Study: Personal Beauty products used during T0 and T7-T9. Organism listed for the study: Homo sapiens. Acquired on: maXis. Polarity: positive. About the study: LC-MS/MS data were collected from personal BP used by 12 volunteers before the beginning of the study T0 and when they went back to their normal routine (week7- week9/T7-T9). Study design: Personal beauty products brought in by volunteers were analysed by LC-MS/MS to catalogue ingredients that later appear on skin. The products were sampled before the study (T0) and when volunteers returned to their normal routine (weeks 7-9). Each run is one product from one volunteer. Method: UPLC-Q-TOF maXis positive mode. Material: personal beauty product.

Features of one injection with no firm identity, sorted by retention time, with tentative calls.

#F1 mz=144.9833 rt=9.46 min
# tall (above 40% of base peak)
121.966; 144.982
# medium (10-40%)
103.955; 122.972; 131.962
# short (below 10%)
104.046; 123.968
Likely inorganic or metal-containing ion. This scan alone may not settle the call.

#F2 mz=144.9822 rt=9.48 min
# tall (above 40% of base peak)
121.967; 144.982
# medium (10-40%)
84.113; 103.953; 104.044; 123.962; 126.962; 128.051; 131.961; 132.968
Likely inorganic or metal-containing ion.

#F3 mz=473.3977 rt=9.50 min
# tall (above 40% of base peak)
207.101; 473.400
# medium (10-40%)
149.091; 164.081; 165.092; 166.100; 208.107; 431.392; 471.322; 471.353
[M+H]+ of C31H52O3; a weak lead is alpha-TOCHOPHERYL ACETATE, CC(=O)Oc1c(C)c(C)c2c(c1C)CCC(C)(CCCC(C)CCCC(C)CCCC(C)C)O2 or something close to it.

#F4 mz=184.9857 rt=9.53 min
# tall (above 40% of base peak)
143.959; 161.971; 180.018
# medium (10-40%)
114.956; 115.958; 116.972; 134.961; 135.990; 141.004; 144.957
Likely inorganic or metal-containing ion. This scan alone may not settle the call.

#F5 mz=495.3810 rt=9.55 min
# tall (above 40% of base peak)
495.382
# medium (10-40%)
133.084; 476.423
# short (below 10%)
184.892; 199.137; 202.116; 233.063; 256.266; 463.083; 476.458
The ion is C31H52NaO3+. Another ion of the same compound would help confirm this.

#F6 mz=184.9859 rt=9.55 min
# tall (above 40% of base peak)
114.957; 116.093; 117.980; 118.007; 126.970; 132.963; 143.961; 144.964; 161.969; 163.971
Likely inorganic or metal-containing ion. This scan alone may not settle the call.

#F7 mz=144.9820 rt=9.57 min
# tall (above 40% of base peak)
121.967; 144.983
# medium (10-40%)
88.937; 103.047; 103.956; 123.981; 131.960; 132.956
Likely inorganic or metal-containing ion.

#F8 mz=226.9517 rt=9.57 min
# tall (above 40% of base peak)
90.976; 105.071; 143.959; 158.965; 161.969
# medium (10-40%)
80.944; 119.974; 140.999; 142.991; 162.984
Likely inorganic or metal-containing ion. This scan alone may not settle the call.

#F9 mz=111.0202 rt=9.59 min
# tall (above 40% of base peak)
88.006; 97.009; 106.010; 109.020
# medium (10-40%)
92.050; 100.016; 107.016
Ion formula probably C2H8O3P+. This scan alone may not settle the call. Much of the strong signal is not assigned to this ion.

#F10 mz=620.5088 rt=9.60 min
# tall (above 40% of base peak)
227.200 [C14H27O2+]
# medium (10-40%)
228.203; 255.233 [C16H31O2+]; 620.510 [precursor]
# short (below 10%)
153.083; 215.124; 216.924; 255.274; 425.296; 617.428
Ion formula probably C34H70NO8+.
Possible structures for C34H66O8 [M+NH4]+ (probability): CCCCCCCCCCCC(=O)OCCOCCOCCOCCOCCOC(=O)CCCCCCCCCCC 15%; something else 85%

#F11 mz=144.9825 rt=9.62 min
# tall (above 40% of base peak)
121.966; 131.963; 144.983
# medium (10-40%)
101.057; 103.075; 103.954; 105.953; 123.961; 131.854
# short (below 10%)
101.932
Reads as iron adduct ion (FeC3H7NO2+).

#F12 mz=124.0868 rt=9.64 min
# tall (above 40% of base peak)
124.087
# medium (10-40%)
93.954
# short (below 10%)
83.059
Ion formula probably C6H10N3+. This scan alone may not settle the call.

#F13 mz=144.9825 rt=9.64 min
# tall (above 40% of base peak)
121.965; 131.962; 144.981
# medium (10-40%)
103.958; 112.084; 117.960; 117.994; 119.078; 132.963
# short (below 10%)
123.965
Reads as iron adduct ion (FeC3H7NO2+). This scan alone may not settle the call.

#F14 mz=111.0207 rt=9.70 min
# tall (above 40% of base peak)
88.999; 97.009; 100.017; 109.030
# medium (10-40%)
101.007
Ion formula probably C2H8O3P+. Much of the strong signal is not assigned to this ion.

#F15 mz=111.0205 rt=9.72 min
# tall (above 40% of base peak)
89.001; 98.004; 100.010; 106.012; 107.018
Ion formula probably C2H8O3P+. This scan alone may not settle the call. Much of the strong signal is not assigned to this ion.

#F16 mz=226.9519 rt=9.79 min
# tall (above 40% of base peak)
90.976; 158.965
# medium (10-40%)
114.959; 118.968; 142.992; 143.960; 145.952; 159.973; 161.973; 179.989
Likely inorganic or metal-containing ion. This scan alone may not settle the call.

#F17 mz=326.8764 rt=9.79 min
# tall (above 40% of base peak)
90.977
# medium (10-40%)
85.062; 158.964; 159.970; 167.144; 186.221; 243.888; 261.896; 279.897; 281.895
No confident match or formula.

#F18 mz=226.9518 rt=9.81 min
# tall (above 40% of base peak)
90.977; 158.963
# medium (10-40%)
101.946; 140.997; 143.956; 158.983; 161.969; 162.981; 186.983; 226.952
Likely inorganic or metal-containing ion. This scan alone may not settle the call.

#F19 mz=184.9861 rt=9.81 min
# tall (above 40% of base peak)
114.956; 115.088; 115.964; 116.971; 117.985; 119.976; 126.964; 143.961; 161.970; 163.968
Likely inorganic or metal-containing ion. This scan alone may not settle the call.

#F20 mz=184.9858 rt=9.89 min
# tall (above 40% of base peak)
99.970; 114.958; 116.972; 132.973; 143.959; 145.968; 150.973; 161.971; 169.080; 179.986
Likely inorganic or metal-containing ion. This scan alone may not settle the call.

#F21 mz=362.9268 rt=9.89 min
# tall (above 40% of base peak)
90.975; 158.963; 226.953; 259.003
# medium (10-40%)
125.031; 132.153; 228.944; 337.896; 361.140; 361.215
Likely inorganic or metal-containing ion. This scan alone may not settle the call.

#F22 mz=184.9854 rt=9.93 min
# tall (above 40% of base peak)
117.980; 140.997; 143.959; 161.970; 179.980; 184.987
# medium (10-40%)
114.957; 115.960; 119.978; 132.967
Likely inorganic or metal-containing ion. This scan alone may not settle the call.

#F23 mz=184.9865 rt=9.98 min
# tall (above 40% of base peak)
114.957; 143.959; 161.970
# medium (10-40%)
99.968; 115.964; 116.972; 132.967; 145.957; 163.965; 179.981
Likely inorganic or metal-containing ion.

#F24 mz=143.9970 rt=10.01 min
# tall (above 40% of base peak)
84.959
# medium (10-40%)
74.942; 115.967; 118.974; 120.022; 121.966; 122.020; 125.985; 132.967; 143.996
Likely inorganic or metal-containing ion. This scan alone may not settle the call.

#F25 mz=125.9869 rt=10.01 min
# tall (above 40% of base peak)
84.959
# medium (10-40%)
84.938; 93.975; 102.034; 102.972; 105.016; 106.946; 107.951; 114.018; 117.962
Reads as calcium adduct ion (CaC3H4NO2+). This scan alone may not settle the call.
